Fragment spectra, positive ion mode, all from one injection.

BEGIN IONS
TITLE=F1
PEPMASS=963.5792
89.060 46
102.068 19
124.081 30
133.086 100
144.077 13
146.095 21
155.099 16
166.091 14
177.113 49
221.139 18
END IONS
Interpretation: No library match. No confident formula. Low-mass fragments fit 89.060 C4H9O2+. Often a marker: 89.060 (polyethylene glycol unit); isomers are possible. RT 4.9 min.

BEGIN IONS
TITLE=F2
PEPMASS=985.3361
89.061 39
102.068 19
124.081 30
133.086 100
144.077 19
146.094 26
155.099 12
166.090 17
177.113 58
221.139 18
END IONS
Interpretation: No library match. No confident formula. Low-mass fragments fit 89.061 C4H9O2+. Often a marker: 89.061 (polyethylene glycol unit); isomers are possible. RT 4.9 min.

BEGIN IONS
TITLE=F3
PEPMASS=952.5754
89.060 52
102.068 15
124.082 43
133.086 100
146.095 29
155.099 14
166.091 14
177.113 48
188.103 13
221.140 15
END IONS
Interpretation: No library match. No confident formula. Low-mass fragments fit 89.060 C4H9O2+. Often a marker: 89.060 (polyethylene glycol unit); isomers are possible. RT 4.9 min.

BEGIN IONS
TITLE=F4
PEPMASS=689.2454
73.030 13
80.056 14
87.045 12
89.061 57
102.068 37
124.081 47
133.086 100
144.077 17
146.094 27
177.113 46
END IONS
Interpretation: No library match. No confident formula. Low-mass fragments fit 87.045 C4H7O2+. RT 4.9 min.

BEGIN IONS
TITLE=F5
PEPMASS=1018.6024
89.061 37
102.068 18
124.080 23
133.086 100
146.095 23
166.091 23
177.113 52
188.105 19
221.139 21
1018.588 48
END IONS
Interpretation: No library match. No confident formula. RT 4.9 min.

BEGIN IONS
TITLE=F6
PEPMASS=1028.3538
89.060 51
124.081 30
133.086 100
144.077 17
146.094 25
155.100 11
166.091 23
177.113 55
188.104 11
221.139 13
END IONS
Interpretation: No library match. No confident formula. Low-mass fragments fit 89.060 C4H9O2+. Often a marker: 89.060 (polyethylene glycol unit); isomers are possible. RT 4.9 min.

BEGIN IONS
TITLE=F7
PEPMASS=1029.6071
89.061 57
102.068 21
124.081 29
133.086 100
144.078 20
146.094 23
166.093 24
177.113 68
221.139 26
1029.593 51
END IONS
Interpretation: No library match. No confident formula. RT 4.9 min.

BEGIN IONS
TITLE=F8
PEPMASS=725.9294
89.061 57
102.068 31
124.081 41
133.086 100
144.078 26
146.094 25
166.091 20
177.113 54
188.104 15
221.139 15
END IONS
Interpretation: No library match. No confident formula. Low-mass fragments fit 89.061 C4H9O2+. Often a marker: 89.061 (polyethylene glycol unit); isomers are possible. RT 4.9 min.

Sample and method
Species: Homo sapiens
Instrument: impact
Study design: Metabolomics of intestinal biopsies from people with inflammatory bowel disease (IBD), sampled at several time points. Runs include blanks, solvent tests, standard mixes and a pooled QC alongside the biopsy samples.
Clinical group: inflammatory bowel disease
Material: intestinal biopsy
